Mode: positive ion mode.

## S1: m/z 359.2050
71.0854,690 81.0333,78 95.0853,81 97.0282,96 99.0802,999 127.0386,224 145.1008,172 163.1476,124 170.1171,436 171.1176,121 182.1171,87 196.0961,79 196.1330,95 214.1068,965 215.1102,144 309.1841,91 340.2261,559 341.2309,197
Composition C18H31O7+; not identified further. This scan alone may not settle the call. tR 489 s.

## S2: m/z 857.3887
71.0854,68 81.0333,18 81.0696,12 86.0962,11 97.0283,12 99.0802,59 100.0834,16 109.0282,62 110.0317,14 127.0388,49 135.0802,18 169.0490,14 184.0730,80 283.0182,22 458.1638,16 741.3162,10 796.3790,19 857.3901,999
Small ions: 169.0490 C8H9O4+, 135.0802 C9H11O+, 127.0388 C6H7O3+, 109.0282 C6H5O2+, 99.0802 C6H11O+, 97.0283 C5H5O2+, 86.0962 C5H12N+, 81.0696 C6H9+, 81.0333 C5H5O+, 71.0854 C5H11+. tR 489 s.

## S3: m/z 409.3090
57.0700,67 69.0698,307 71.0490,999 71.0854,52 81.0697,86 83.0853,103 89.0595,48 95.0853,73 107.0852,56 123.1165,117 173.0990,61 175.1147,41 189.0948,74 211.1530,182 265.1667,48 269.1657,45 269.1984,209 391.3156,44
Composition C28H41O2+; not identified further. This scan alone may not settle the call. tR 490 s.
Fragment ions: 123.1165 = C9H15+; 107.0852 = C8H11+; 95.0853 = C7H11+; 83.0853 = C6H11+; 81.0697 = C6H9+; 71.0854 = C5H11+; 71.0490 = C4H7O+; 69.0698 = C5H9+; 57.0700 = C4H9+

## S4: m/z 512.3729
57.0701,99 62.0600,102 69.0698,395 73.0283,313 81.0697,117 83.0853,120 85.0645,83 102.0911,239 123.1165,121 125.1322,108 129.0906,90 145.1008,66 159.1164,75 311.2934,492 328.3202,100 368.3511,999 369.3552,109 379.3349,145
Ion formula probably C32H50NO4+. This scan alone may not settle the call. tR 490 s.
Fragment ions: 379.3349 = C28H43+; 328.3202 = C20H42NO2+; 311.2934 = C20H39O2+; 159.1164 = C12H15+; 145.1008 = C11H13+; 129.0906 = C7H13O2+; 125.1322 = C9H17+; 123.1165 = C9H15+; 102.0911 = C5H12NO+; 85.0645 = C5H9O+; 83.0853 = C6H11+; 81.0697 = C6H9+; 73.0283 = C3H5O2+; 69.0698 = C5H9+; 62.0600 = C2H8NO+; 57.0701 = C4H9+
Structure candidates for C32H49NO4 [M+H]+, most likely first: 1-(ergostan-3beta-yl)-aspartate, CC(C)C(C)C=CC(C)C1CCC2C3=CC=C4CC(OC(=O)C(N)CC(=O)O)CCC4(C)C3CCC21C 16%; none of these 84%

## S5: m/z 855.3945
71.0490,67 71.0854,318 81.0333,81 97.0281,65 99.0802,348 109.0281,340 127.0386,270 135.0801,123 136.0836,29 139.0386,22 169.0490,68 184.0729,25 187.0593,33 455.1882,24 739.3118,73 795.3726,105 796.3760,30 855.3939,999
Neutral losses: C2H4O2 to 795.3726. Small ions: 169.0490 C8H9O4+, 139.0386 C7H7O3+, 135.0801 C9H11O+, 127.0386 C6H7O3+, 109.0281 C6H5O2+, 99.0802 C6H11O+, 97.0281 C5H5O2+, 81.0333 C5H5O+, 71.0854 C5H11+, 71.0490 C4H7O+. tR 490 s.

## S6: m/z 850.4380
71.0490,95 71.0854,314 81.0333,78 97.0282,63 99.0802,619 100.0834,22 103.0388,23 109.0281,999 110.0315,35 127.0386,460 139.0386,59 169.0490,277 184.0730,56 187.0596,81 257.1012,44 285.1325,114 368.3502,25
Small ions: 169.0490 C8H9O4+, 139.0386 C7H7O3+, 127.0386 C6H7O3+, 109.0281 C6H5O2+, 99.0802 C6H11O+, 97.0282 C5H5O2+, 81.0333 C5H5O+, 71.0854 C5H11+, 71.0490 C4H7O+. tR 491 s.

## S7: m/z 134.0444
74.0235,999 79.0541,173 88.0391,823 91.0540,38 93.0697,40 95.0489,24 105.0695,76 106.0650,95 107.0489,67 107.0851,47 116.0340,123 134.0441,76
[M+H]+ of C4H7NO4; best candidate, uncertain: Aspartic acid, NC(CC(=O)O)C(=O)O. tR 491 s.
Fragment ions: 134.0441 = C4H8NO4+ precursor; 116.0340 = C4H6NO3+; 88.0391 = C3H6NO2+; 74.0235 = C2H4NO2+
Structure candidates for C4H7NO4 [M+H]+, most likely first: Aspartic acid, NC(CC(=O)O)C(=O)O 56%; 2-acetyloxy-2-aminoacetic acid, CC(=O)OC(N)C(=O)O 3%; none of these 41%

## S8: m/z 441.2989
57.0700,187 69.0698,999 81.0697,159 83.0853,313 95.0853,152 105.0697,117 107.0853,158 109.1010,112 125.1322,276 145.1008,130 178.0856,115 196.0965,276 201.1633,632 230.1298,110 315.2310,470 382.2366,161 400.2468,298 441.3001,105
Likely formula C28H40O4 ([M+H]+, ion C28H41O4+). tR 491 s.
Fragment ions: 441.3001 = C28H41O4+ precursor; 315.2310 = C21H31O2+; 230.1298 = C15H18O2+•; 201.1633 = C15H21+; 145.1008 = C11H13+; 125.1322 = C9H17+; 109.1010 = C8H13+; 107.0853 = C8H11+; 105.0697 = C8H9+; 95.0853 = C7H11+; 83.0853 = C6H11+; 81.0697 = C6H9+; 69.0698 = C5H9+; 57.0700 = C4H9+

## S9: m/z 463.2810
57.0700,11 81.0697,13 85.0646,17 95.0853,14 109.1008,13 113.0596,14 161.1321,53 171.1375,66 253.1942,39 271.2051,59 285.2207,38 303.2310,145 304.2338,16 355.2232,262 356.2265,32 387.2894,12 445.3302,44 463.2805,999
Likely formula C28H40O4 ([M+Na]+, ion C28H40NaO4+). tR 493 s.
Fragment ions: 463.2805 = C28H40NaO4+ precursor; 387.2894 = C25H39O3+; 355.2232 = C21H32NaO3+; 303.2310 = C20H31O2+; 285.2207 = C20H29O+; 271.2051 = C19H27O+; 253.1942 = C19H25+; 171.1375 = C10H19O2+; 161.1321 = C12H17+; 113.0596 = C6H9O2+; 109.1008 = C8H13+; 95.0853 = C7H11+; 85.0646 = C5H9O+; 81.0697 = C6H9+; 57.0700 = C4H9+
Structure candidates for C28H40O4 [M+Na]+, most likely first: Jiangxienone, CC(C)C(C)C=CC(C)C1CCC2C(=CC(=O)OC3(C)CCC=CC3=O)C(=O)CCC21C 43%; none of these 57%

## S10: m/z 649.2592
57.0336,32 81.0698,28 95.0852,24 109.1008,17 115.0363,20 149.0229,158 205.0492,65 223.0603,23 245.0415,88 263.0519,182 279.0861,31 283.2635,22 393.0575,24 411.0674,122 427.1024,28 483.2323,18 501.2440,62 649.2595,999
Likely formula C34H42O11 ([M+Na]+, ion C34H42NaO11+). tR 493 s.
Fragment ions: 649.2595 = C34H42NaO11+ precursor; 501.2440 = C26H38NaO8+; 427.1024 = C22H19O9+; 411.0674 = C19H16NaO9+; 393.0575 = C19H14NaO8+; 279.0861 = C14H15O6+; 263.0519 = C11H12NaO6+; 245.0415 = C11H10NaO5+; 223.0603 = C11H11O5+; 205.0492 = C11H9O4+; 149.0229 = C8H5O3+; 115.0363 = C3H8NaO3+; 109.1008 = C8H13+; 95.0852 = C7H11+; 81.0698 = C6H9+; 57.0336 = C3H5O+

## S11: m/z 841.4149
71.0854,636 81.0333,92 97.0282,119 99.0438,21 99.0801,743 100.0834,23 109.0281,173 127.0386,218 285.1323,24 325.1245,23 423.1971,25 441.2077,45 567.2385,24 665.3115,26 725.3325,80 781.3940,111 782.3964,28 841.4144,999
Ion formula probably C40H66NaO17+. tR 494 s.
Fragment ions: 841.4144 = C40H66NaO17+ precursor; 781.3940 = C38H62NaO15+; 725.3325 = C34H54NaO15+; 441.2077 = C20H34NaO9+; 127.0386 = C6H7O3+; 109.0281 = C6H5O2+; 99.0801 = C6H11O+; 97.0282 = C5H5O2+; 81.0333 = C5H5O+; 71.0854 = C5H11+

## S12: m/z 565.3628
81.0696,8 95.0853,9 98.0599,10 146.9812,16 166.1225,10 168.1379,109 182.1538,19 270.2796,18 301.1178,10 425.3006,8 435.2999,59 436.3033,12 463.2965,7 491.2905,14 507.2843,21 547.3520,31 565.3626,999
Likely formula C29H54N2O5S ([M+Na]+, ion C29H54N2NaO5S+). tR 494 s.
Fragment ions: 565.3626 = C29H54N2NaO5S+ precursor; 547.3520 = C29H52N2NaO4S+; 507.2843 = C25H44N2NaO5S+; 491.2905 = C25H44N2NaO4S+; 435.2999 = C23H44N2NaO2S+; 182.1538 = C11H20NO+; 168.1379 = C10H18NO+; 166.1225 = C10H16NO+; 98.0599 = C5H8NO+; 95.0853 = C7H11+; 81.0696 = C6H9+
Structure candidates for C29H54N2O5S [M+Na]+, most likely first: CCCCCCCCC=CCCCCCCCC(=O)SCCNC(=O)CCNC(=O)C(O)C(C)(C)CO (in silico) 16%; CCCCCCCCC=CCCCCCCCC(=O)NCCSC(=O)CCNC(=O)C(O)C(C)(C)CO 6%; none of these 78%

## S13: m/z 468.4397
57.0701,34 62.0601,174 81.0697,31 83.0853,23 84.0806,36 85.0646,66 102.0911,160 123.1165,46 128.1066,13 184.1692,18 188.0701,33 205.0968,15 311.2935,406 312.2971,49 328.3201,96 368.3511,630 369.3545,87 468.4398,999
[M+H]+ of C29H57NO3; probably CCCCCCCCCCCCCCCCCC(=O)OCCN1C(C)(C)CC(O)CC1(C)C or a near isomer. tR 495 s.
Fragment ions: 468.4398 = C29H58NO3+ precursor; 368.3511 = C23H46NO2+; 328.3201 = C20H42NO2+; 311.2935 = C20H39O2+; 123.1165 = C9H15+; 102.0911 = C5H12NO+; 85.0646 = C5H9O+; 84.0806 = C5H10N+; 81.0697 = C6H9+; 62.0601 = C2H8NO+; 57.0701 = C4H9+
Structure candidates for C29H57NO3 [M+H]+, most likely first: CCCCCCCCCCCCCCCCCC(=O)OCCN1C(C)(C)CC(O)CC1(C)C 71%; none of these 29%

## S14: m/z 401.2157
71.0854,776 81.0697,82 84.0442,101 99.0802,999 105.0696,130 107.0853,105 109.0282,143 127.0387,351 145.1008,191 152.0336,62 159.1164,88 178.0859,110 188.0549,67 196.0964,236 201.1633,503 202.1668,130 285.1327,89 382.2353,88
Likely formula C20H32O8 ([M+H]+, ion C20H33O8+). tR 496 s.
Fragment ions: 285.1327 = C14H21O6+; 201.1633 = C15H21+; 159.1164 = C12H15+; 145.1008 = C11H13+; 127.0387 = C6H7O3+; 109.0282 = C6H5O2+; 107.0853 = C8H11+; 105.0696 = C8H9+; 99.0802 = C6H11O+; 81.0697 = C6H9+; 71.0854 = C5H11+

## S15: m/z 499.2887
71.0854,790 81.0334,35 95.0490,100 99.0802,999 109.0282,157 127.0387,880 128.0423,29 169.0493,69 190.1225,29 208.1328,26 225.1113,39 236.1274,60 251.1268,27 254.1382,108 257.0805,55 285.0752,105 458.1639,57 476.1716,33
Ion formula probably C26H43O9+. tR 496 s.
Fragment ions: 257.0805 = C15H13O4+; 169.0493 = C8H9O4+; 127.0387 = C6H7O3+; 109.0282 = C6H5O2+; 99.0802 = C6H11O+; 95.0490 = C6H7O+; 71.0854 = C5H11+
Structure candidates for C26H44O10 [M+H-H2O]+, most likely first: CCC(C)CC(=O)OC1C(O)OC(COC(C)=O)C(OC(=O)CC(C)CC)C1OC(=O)CC(C)CC 20%; CCCCCC(=O)OC1C(O)OC(COC(C)=O)C(OC(=O)CCCCC)C1OC(=O)CCCCC 10%; none of these 70%

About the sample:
Organism or sample type: Alternaria
MS platform: Q Exactive
Study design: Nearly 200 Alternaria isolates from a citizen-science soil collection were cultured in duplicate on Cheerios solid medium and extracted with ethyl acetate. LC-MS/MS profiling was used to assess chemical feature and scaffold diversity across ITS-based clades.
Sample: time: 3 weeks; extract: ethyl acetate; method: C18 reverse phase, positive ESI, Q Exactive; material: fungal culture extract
Dataset: Chemical and Genetic Fungal Diversity
Tags: LCMS, ALTERNARIA
